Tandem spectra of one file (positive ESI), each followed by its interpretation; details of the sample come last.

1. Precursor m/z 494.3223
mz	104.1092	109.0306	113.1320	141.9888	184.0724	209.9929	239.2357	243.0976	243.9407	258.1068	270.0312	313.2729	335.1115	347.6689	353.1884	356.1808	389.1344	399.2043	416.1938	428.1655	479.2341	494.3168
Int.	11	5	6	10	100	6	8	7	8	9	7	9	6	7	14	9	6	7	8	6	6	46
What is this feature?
Likely formula C24H48NO7P ([M+H]+, ion C24H49NO7P+). Observed at 338 s.
Assigned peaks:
  494.3168 C24H49NO7P+ precursor
  356.1808 C14H31NO7P+
  313.2729 C19H37O3+
  258.1068 C8H21NO6P+
  243.0976 C8H20O6P+
  239.2357 C16H31O+
  184.0724 C5H15NO4P+
  141.9888 CH5NO5P+
  113.1320 C8H17+

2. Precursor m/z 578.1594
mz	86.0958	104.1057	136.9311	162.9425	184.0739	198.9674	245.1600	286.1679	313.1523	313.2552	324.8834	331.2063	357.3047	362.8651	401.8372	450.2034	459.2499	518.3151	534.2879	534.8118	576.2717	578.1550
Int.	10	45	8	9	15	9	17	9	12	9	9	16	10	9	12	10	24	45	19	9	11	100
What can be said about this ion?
Fragments with one fitting formula: 104.1057 C5H14NO+, 86.0958 C5H12N+. Commonly read as 104.1057 (choline), though other structures fit. Observed at 369 s.

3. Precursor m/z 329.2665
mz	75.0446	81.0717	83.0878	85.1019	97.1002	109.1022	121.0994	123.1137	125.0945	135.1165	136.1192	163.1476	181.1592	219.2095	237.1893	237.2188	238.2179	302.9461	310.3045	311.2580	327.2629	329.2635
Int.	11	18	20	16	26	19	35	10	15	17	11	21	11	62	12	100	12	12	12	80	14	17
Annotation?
Tentatively the lipid MG 16:1 (C19H36O4, [M+H]+). Observed at 388 s.
Assigned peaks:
  329.2635 C19H37O4+ precursor
  311.2580 C19H35O3+ loss of H2O
  237.2188 C16H29O+ loss of C3H8O3
  219.2095 C16H27+
  181.1592 C12H21O+
  163.1476 C12H19+
  135.1165 C10H15+
  125.0945 C8H13O+
  121.0994 C9H13+
  97.1002 C7H13+
  85.1019 C6H13+
  75.0446 C3H7O2+

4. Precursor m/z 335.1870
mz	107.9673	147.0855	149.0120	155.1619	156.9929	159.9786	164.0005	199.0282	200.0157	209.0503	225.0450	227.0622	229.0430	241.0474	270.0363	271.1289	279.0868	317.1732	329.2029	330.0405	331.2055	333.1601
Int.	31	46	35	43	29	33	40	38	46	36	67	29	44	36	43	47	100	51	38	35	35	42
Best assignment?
Mass differences fit H2O to 317.1732. Observed at 408 s.

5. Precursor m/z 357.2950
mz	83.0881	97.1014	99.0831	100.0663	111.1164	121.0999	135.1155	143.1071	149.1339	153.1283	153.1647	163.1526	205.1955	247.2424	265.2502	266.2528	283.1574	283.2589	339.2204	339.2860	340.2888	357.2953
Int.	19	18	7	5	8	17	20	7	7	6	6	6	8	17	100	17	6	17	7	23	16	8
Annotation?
Fragments with one fitting formula: 143.1071 C8H15O2+, 111.1164 C8H15+, 97.1014 C7H13+. Observed at 427 s.

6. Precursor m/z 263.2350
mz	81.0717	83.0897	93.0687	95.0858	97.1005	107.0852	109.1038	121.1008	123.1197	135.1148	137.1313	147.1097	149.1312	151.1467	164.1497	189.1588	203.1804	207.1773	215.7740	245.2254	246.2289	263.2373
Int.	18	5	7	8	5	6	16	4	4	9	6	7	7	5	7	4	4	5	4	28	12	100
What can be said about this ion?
Composition C18H31O+; not identified further. This scan alone may not settle the call. Observed at 430 s.

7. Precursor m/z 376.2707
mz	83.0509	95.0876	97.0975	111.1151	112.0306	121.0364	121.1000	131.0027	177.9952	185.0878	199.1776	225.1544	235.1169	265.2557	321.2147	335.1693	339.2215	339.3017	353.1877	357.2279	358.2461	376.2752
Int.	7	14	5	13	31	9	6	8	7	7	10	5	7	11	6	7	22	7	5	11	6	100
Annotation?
Fragments with one fitting formula: 111.1151 C8H15+. Observed at 431 s.

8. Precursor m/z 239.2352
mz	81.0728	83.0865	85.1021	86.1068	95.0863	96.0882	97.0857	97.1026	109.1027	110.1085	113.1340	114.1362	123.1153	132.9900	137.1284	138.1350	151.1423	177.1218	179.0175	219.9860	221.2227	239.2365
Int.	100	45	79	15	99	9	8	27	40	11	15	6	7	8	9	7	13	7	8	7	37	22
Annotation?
Composition C16H31O+; not identified further. This scan alone may not settle the call. Observed at 448 s.

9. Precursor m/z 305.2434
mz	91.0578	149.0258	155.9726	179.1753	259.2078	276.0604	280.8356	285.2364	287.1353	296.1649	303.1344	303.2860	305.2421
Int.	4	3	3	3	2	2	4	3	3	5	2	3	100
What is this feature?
Tentative composition C18H34NaO2+. This ion alone may not settle the call. Observed at 455 s.

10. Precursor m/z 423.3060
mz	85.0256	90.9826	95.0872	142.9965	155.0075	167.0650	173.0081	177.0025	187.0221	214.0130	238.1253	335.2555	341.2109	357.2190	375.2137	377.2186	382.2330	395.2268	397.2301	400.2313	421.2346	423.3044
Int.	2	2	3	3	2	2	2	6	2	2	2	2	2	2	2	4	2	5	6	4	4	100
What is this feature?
Fragments with one fitting formula: 142.9965 C5H3O5+. Observed at 481 s.

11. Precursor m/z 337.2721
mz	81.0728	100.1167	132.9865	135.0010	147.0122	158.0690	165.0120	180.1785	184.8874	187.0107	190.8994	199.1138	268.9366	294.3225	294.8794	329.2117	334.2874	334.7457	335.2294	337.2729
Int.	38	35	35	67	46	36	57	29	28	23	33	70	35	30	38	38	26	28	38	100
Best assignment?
Tentative composition C21H37O3+. This scan alone may not settle the call. Observed at 559 s.

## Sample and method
Organism or sample type: Homo sapiens
Mass spectrometer: impact
Method: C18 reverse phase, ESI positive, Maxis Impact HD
Time: day 18
Extract: ethanol-water (9:1)
Clinical group: healthy
Material: feces
Dataset: Malawi Legume Study
Accession: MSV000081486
